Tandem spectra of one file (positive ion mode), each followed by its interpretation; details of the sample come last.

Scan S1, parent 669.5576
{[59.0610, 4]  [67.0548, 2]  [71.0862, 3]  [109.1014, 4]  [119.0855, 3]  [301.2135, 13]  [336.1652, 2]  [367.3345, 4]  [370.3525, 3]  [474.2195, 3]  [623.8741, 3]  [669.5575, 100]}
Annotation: Tentatively the lipid CE 18:3 (C45H74O2, [M+Na]+). RT = 778 s.
Peak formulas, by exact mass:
  67.0548 C5H7+
  71.0862 C5H11+
  109.1014 C8H13+
  119.0855 C9H11+
  301.2135 C18H30NaO2+
  669.5575 precursor

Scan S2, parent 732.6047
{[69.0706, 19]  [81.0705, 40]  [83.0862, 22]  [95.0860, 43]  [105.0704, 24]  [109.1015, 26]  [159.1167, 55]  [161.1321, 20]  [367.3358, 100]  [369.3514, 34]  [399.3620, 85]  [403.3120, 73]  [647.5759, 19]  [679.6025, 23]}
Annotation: Ranked ion formulas (unconfirmed): C45H83NO4P+ (100% of fragment height). Fragments with one fitting formula: 159.1167 C12H15+, 109.1015 C8H13+, 105.0704 C8H9+, 95.0860 C7H11+, 83.0862 C6H11+, 81.0705 C6H9+, 69.0706 C5H9+. RT = 780 s

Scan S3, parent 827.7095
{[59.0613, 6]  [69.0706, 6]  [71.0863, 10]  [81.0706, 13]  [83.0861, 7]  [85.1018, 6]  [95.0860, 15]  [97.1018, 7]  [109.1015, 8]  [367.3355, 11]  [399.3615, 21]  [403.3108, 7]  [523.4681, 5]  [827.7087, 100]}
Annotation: C51H96NaO6+; most likely C51H96O6 as [M+Na]+. No structure assigned. Likely class: Glycerolipids. This scan alone may not settle the call. RT = 779 s.
Peak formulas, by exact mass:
  69.0706 C5H9+
  71.0863 C5H11+
  81.0706 C6H9+
  83.0861 C6H11+
  85.1018 C6H13+
  95.0860 C7H11+
  97.1018 C7H13+
  109.1015 C8H13+
  523.4681 C31H64NaO4+
  827.7087 precursor

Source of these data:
Sample origin: Homo sapiens
Preparation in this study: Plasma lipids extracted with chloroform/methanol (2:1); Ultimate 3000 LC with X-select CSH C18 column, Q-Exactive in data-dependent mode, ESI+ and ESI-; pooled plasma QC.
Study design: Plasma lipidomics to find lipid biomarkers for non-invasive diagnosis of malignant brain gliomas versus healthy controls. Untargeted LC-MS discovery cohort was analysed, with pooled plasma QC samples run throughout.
Material: plasma
Extract: chloroform/methanol (2:1)
Title: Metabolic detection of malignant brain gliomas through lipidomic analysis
